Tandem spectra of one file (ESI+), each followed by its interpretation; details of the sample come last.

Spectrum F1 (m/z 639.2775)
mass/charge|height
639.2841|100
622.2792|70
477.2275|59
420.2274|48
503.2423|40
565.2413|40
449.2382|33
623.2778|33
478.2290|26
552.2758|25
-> Mass differences fit C6H10O5 to 477.2275. No formula scored well. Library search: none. Observed at 1554 s.

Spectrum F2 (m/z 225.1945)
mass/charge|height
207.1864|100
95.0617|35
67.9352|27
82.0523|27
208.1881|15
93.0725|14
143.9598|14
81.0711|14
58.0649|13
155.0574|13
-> Best ion formula, uncertain: C13H25N2O+. A better scan would help confirm this. Observed at 1564 s.

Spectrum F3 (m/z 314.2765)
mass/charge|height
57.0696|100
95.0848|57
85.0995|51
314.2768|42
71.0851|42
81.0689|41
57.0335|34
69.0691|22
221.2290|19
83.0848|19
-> Best ion formula, uncertain: C19H37O3+. What was isolated is the M+1 isotope of that ion. Observed at 1577 s.

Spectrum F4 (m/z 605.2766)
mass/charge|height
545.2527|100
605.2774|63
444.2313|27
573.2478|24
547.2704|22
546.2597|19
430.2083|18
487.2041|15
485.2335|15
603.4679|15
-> No formula scored well. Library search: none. Observed at 1589 s.

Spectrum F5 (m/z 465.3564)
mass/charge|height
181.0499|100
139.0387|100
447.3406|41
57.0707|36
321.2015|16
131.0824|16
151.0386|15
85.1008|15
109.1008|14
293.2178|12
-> Best ion formula, uncertain: C28H49O5+. Observed at 1594 s.
Peak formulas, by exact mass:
181.0499 = C9H9O4+
151.0386 = C8H7O3+
139.0387 = C7H7O3+
109.1008 = C8H13+
85.1008 = C6H13+

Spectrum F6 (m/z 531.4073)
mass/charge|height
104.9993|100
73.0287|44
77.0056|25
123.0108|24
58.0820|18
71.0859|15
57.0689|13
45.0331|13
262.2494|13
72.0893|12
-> [M+H]+ of C30H58O5S; probably CCCCCCCCCCCCOC(=O)CCSCCC(=O)OCCCCCCC(O)CCCCC or a near isomer. A better scan would help confirm this. Observed at 1602 s.
Peak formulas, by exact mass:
123.0108 = C3H7O3S+
104.9993 = C3H5O2S+
77.0056 = C2H5OS+
73.0287 = C3H5O2+
71.0859 = C5H11+
57.0689 = C4H9+
45.0331 = C2H5O+
Chance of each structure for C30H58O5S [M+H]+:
Didodecyl 3,3'-sulphinylbispropionate, CCCCCCCCCCCCOC(=O)CC[S+]([O-])CCC(=O)OCCCCCCCCCCCC 0.24
CCCCCCCCCCCCOC(=O)CCSCCC(=O)OCCCCCCC(O)CCCCC 0.07
CCCCCCCCCCCCOC(=O)CCSCCC(=O)OCCCCCCCCCCCCO (in silico) 0.05
CCCCCCCCCCCCOC(=O)CCSCC(O)C(=O)OCCCCCCCCCCCC 0.04
none of these 0.60

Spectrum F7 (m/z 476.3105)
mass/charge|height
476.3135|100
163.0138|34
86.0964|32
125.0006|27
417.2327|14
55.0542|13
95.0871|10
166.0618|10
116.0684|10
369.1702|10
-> By mass alone: 86.0964 C5H12N+, 55.0542 C4H7+. Possible markers: 86.0964 (leucine or isoleucine immonium). No formula scored well. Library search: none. Observed at 1634 s.

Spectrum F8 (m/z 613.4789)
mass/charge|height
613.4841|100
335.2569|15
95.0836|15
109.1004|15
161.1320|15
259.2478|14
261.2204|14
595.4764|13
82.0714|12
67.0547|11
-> Best ion formula, uncertain: C39H65O5+. Observed at 1641 s.

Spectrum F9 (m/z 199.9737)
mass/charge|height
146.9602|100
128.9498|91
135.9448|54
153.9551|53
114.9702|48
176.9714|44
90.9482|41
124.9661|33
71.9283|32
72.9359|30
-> Reads as inorganic or metal-containing ion. Observed at 1658 s.

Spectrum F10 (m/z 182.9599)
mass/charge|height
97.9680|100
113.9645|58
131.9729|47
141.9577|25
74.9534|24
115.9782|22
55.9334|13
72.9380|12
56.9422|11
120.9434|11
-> Reads as inorganic or metal-containing ion. Observed at 1669 s.

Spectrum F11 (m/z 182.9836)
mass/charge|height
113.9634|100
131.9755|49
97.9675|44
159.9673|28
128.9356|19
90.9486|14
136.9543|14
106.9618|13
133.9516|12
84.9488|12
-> Reads as inorganic or metal-containing ion. Observed at 1699 s.

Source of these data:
Organism or sample type: Nepenthes x ventrata
Acquired on: Bruker Daltonics maXis series
Preparation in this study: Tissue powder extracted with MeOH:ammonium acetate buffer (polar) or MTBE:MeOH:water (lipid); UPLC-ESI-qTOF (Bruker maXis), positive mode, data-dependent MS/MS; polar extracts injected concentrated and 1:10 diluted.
Method: concentrated injection, positive mode
Extract: polar (methanol buffer)
Treatment: fed Drosophila melanogaster
Time: 72 h
Material: leaf blade
Data set: MetaboLights MTBLS1783 - GNPS Metabolomics Analysis Reveals Tissue-Specific Metabolite Compositions in Leaf Blade and Traps of Carnivorous Nepenthes Plants.
Repository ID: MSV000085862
